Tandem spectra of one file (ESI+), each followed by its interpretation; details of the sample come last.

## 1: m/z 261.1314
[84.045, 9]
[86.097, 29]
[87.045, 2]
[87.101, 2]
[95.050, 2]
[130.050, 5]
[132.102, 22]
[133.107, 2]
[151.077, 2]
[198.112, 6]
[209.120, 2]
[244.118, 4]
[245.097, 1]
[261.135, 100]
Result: By mass alone: 86.097 C5H12N+, 84.045 C4H6NO+. Elutes at 1.4 min.

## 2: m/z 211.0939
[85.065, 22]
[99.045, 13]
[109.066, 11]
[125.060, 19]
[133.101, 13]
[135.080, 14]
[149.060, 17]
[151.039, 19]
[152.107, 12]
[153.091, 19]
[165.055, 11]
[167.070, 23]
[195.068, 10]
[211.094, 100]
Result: Tentative composition C9H16NaO4+. The call may need more than this one scan. Elutes at 1.2 min.

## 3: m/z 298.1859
[87.044, 53] "C4H7O2+"
[89.060, 44] "C4H9O2+"
[95.050, 10] "C6H7O+"
[103.039, 47] "C4H7O3+"
[121.086, 19] "C5H13O3+"
[131.070, 24] "C6H11O3+"
[133.086, 47]
[140.070, 13]
[207.123, 44] "C9H19O5+"
[219.125, 12]
[235.118, 32] "C10H19O6+"
[253.127, 100] "C10H21O7+"
[254.135, 14]
[281.141, 32]
Result: Tentative composition C12H28NO7+. (p = 0.59). Elutes at 1.4 min.

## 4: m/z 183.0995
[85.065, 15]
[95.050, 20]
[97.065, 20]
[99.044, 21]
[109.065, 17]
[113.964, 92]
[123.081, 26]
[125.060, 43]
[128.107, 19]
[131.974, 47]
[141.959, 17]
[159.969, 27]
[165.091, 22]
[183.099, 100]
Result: Losses from the precursor: H2O to 165.091. By mass alone: 125.060 C7H9O2+, 109.065 C7H9O+, 85.065 C5H9O+. Elutes at 1.2 min.

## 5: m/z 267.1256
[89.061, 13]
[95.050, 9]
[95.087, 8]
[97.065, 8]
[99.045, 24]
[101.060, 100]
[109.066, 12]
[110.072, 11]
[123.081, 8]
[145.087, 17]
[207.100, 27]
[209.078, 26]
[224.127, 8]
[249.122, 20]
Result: By mass alone: 123.081 C8H11O+, 109.066 C7H9O+, 101.060 C5H9O2+, 97.065 C6H9O+. Tentative formulas, best first: C11H23O5S+, score 0.13. Elutes at 1.6 min.

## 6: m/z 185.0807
[81.070, 28] "C6H9+"
[85.065, 54] "C5H9O+"
[97.065, 34] "C6H9O+"
[107.086, 58] "C8H11+"
[109.065, 53] "C7H9O+"
[123.080, 35] "C8H11O+"
[125.060, 100] "C7H9O2+"
[125.096, 58]
[128.107, 36]
[151.075, 54]
[163.940, 33]
[167.070, 27] "C9H11O3+"
[167.106, 41]
[181.953, 28]
Result: C9H13O4+; most likely C9H12O4 as [M+H]+. No structure assigned. (p = 0.75). Elutes at 1.3 min.

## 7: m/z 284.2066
[87.044, 36] "C4H7O2+"
[89.060, 52] "C4H9O2+"
[103.039, 15] "C4H7O3+"
[131.070, 7] "C6H11O3+"
[133.086, 44]
[151.097, 6] "C6H15O4+"
[177.112, 7]
[219.122, 8]
[221.102, 6]
[239.126, 5]
[239.149, 100] "C10H23O6+"
[240.156, 13]
[268.155, 7]
Result: Tentative composition C12H30NO6+. (p = 0.63). Elutes at 1.4 min.
Chance of each structure for C12H26O6 [M+NH4]+: 3,6,9,12,15-Pentaoxaheptadecan-1-ol, CCOCCOCCOCCOCCOCCO 18%; CCOC(COCCOCCOCCO)OCC (in silico) 3%; something else 79%

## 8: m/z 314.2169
[87.045, 100] "C4H7O2+"
[89.060, 22] "C4H9O2+"
[103.039, 23] "C4H7O3+"
[131.070, 17] "C6H11O3+"
[133.086, 9]
[149.062, 10]
[159.067, 6]
[175.096, 22]
[176.092, 10]
[216.123, 38] "C10H18NO4+"
[219.122, 18] "C10H19O5+"
[237.133, 10] "C10H21O6+"
[263.149, 7]
[297.154, 7]
Result: Tentative composition C13H32NO7+. The call may need more than this one scan. (p = 0.67). Elutes at 1.5 min.

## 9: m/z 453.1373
[85.029, 7] "C4H5O2+"
[123.044, 46] "C7H7O2+"
[124.049, 6]
[139.039, 100] "C7H7O3+"
[140.042, 9]
[147.044, 16] "C9H7O2+"
[151.041, 6]
[165.054, 18] "C9H9O3+"
[207.068, 5]
[273.080, 5]
[291.086, 24] "C15H15O6+"
[292.093, 5]
Result: [M+H]+ of C21H24O11; a weak lead is Catechin 7-O-glucopyranoside, OCC1OC(Oc2cc(O)c3c(c2)OC(c2ccc(O)c(O)c2)C(O)C3)C(O)C(O)C1O or something close to it. Class: Flavonoids. (p = 0.50). Elutes at 1.6 min.
Chance of each structure for C21H24O11 [M+H]+: Catechin 7-O-glucopyranoside, OCC1OC(Oc2cc(O)c3c(c2)OC(c2ccc(O)c(O)c2)C(O)C3)C(O)C(O)C1O 50%; Catechin-5-O-glucoside, OCC1OC(Oc2cc(O)cc3c2CC(O)C(c2ccc(O)c(O)c2)O3)C(O)C(O)C1O 17%; Catechin 4'-O-glucopyranoside, OCC1OC(Oc2ccc(C3Oc4cc(O)cc(O)c4CC3O)cc2O)C(O)C(O)C1O 7%; Catechin 3'-glucoside, OCC1OC(Oc2cc(C3Oc4cc(O)cc(O)c4CC3O)ccc2O)C(O)C(O)C1O 5%; something else 21%

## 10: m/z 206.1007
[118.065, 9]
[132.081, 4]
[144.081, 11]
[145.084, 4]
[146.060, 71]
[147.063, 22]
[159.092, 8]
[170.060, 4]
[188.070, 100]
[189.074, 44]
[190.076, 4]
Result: Likely Tryptophan, NC(Cc1c[nH]c2ccccc12)C(=O)O (C11H12N2O2, [M+H]+). Class: Indoles and derivatives. What was isolated is the M+1 isotope of that ion. (p = 0.77). Elutes at 1.2 min.

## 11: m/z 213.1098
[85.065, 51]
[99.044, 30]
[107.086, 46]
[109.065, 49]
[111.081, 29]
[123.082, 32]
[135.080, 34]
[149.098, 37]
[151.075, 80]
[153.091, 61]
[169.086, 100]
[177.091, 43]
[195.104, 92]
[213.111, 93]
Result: By mass alone: 85.065 C5H9O+. Elutes at 1.4 min.

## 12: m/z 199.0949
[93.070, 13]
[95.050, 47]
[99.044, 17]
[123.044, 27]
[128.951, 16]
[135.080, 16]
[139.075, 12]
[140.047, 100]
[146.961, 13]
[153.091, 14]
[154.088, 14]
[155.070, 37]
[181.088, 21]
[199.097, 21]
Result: Losses from the precursor: CH2O2 to 153.091, C2H4O2 to 139.075, CH2O2 + H2O to 135.080. By mass alone: 123.044 C7H7O2+, 99.044 C5H7O2+. Elutes at 1.3 min.

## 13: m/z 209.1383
[89.060, 66] "C4H9O2+"
[95.050, 8] "C6H7O+"
[99.045, 8]
[103.076, 100] "C5H11O2+"
[104.079, 7]
[109.065, 16] "C7H9O+"
[123.082, 9]
[133.086, 22]
[148.113, 10]
[149.061, 8]
[149.098, 13]
[151.075, 18]
[165.091, 7]
[209.140, 10] "C9H21O5+ precursor"
Result: Likely COCCOCCOCCOCCO (C9H20O5, [M+H]+). Class: Organooxygen compounds. A better scan would help confirm this. (p = 0.78). Elutes at 1.5 min.
Chance of each structure for C9H20O5 [M+H]+: COCCOCCOCCOCCO 78%; something else 22%

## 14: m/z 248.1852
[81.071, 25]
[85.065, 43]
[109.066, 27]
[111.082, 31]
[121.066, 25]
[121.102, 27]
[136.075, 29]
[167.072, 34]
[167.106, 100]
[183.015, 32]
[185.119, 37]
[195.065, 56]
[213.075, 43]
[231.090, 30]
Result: Tentative composition C12H26NO4+. Elutes at 1.3 min.

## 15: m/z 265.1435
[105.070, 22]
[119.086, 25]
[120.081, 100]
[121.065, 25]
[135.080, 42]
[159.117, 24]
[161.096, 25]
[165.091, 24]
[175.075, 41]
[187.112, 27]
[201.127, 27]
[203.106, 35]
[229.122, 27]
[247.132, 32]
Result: Losses from the precursor: 2 H2O to 229.122, CH2O2 + H2O to 201.127, C6H10O4 to 119.086. By mass alone: 159.117 C12H15+, 121.065 C8H9O+, 120.081 C8H10N+, 119.086 C9H11+, 105.070 C8H9+. Elutes at 1.6 min.

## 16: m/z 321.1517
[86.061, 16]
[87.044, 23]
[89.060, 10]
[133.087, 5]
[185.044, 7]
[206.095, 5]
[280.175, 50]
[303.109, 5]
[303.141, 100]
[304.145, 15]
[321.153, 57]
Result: Losses from the precursor: H2O to 303.141. By mass alone: 89.060 C4H9O2+, 87.044 C4H7O2+, 86.061 C4H8NO+. Elutes at 1.4 min.

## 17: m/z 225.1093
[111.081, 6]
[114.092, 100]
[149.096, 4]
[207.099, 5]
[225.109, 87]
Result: Tentative composition C10H18NaO4+. Much of the strong signal is not assigned to this ion. Elutes at 1.2 min.

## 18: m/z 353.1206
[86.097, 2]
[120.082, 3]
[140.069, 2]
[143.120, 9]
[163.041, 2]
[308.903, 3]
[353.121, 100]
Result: By mass alone: 120.082 C8H10N+, 86.097 C5H12N+. Elutes at 1.3 min.

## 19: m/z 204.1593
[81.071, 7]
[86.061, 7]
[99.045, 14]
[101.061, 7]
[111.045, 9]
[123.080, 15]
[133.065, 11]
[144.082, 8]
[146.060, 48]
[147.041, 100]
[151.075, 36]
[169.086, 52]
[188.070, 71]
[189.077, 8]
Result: The ion is C10H22NO3+. A better scan would help confirm this. Much of the strong signal is not assigned to this ion. Elutes at 1.4 min.

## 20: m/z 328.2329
[89.060, 94] "C4H9O2+"
[90.064, 5]
[101.060, 8] "C5H9O2+"
[130.159, 11]
[133.086, 66]
[134.091, 5]
[145.086, 6] "C7H13O3+"
[177.112, 23] "C8H17O4+"
[195.125, 5]
[239.149, 6] "C10H23O6+"
[282.182, 5]
[283.175, 100] "C12H27O7+"
[284.179, 15]
[313.185, 15]
Result: [M+NH4]+ of C14H30O7; best candidate, uncertain: CCOCCOCCOCCOCCOCCOCCO. Class: Organooxygen compounds. (p = 0.61). Elutes at 1.5 min.
Chance of each structure for C14H30O7 [M+NH4]+: CCOCCOCCOCCOCCOCCOCCO 61%; something else 39%

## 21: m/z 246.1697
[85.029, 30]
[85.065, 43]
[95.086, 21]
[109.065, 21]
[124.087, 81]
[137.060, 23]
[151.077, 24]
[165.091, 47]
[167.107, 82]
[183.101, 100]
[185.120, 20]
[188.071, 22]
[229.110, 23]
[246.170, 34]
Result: C12H24NO4+; most likely C12H20O4 as [M+NH4]+. No structure assigned. Elutes at 1.6 min.

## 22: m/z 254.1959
[87.045, 26] "C4H7O2+"
[89.060, 100] "C4H9O2+"
[95.051, 10]
[103.076, 16] "C5H11O2+"
[110.072, 9]
[131.072, 10]
[133.086, 67]
[151.096, 77] "C6H15O4+"
[156.079, 11]
[209.138, 45] "C9H21O5+"
[213.926, 9]
[223.095, 14]
[237.114, 10]
[239.148, 64]
Result: C11H28NO5+; most likely C11H24O5 as [M+NH4]+. No structure assigned. (p = 0.79). Elutes at 1.4 min.

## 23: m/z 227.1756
[83.086, 4] "C6H11+"
[85.065, 4] "C5H9O+"
[86.097, 5] "C5H12N+"
[100.112, 100] "C6H14N+"
[101.116, 7]
[116.071, 7] "C5H10NO2+"
[123.080, 9] "C8H11O+"
[165.091, 7]
[209.165, 29] "C12H21N2O+"
[210.168, 4]
[227.175, 49] "C12H23N2O2+ precursor"
Result: C12H23N2O2+; most likely C12H22N2O2 as [M+H]+. No structure assigned. (p = 0.80). Elutes at 1.4 min.
Chance of each structure for C12H22N2O2 [M+H]+: 1,8-diazacyclotetradecane-2,7-dione, O=C1CCCCC(=O)NCCCCCCN1 36%; something else 64%

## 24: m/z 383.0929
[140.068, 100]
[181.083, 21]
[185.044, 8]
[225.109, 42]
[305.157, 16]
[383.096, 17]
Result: Tentative composition C15H20NaO10+. Much of the strong signal is not assigned to this ion. Elutes at 1.3 min.

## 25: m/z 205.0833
[86.061, 7]
[99.045, 8]
[105.071, 6]
[123.082, 8]
[146.060, 24]
[147.041, 83] "C7H8NaO2+"
[148.047, 6]
[149.096, 20]
[151.075, 11] "C9H11O2+"
[169.086, 9] "C9H13O3+"
[178.052, 9]
[188.070, 43]
[189.077, 6]
[205.083, 100] "C10H14NaO3+ precursor"
Result: Tentative composition C10H14NaO3+. (p = 0.58). Elutes at 1.5 min.

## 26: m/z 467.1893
[123.046, 4]
[137.061, 1] "C8H9O2+"
[139.041, 4]
[140.069, 2]
[155.072, 5]
[225.111, 1] "C12H17O4+"
[267.097, 1]
[267.124, 6] "C14H19O5+"
[287.127, 1] "C15H20NaO4+"
[289.075, 4]
[305.158, 13] "C12H26NaO7+"
[352.183, 3]
[449.179, 5] "C21H30NaO9+"
[467.189, 100] "C21H32NaO10+ precursor"
Result: C21H32NaO10+; most likely C21H32O10 as [M+Na]+. No structure assigned. This ion alone may not settle the call. (p = 0.83). Elutes at 1.6 min.

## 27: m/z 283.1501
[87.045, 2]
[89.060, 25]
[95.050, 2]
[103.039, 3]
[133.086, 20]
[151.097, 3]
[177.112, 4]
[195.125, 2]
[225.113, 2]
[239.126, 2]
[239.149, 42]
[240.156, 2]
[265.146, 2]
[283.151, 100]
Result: By mass alone: 103.039 C4H7O3+, 89.060 C4H9O2+. Tentative formulas, best first: C10H23N2O7+, score 0.23. Elutes at 1.4 min.

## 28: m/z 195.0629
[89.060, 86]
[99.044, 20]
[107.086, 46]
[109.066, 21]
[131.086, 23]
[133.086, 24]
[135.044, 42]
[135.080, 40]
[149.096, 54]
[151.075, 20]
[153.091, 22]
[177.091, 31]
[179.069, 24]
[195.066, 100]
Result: By mass alone: 99.044 C5H7O2+, 89.060 C4H9O2+. Elutes at 1.6 min.

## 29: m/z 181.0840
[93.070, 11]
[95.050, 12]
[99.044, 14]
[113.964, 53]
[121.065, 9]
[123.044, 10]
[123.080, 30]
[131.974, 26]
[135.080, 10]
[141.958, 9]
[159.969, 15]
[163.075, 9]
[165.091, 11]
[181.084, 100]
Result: Tentative composition C8H14NaO3+. The call may need more than this one scan. Elutes at 1.4 min.

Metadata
Source given for the study: environmental samples
Acquired on: Q Exactive
Preparation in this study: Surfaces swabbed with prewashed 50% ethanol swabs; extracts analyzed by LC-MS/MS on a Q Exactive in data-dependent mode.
Sample metadata: setting: roommates apartment; extract: 50% ethanol swab; material: surface swab
Data set: MS Human Habitat Group 4
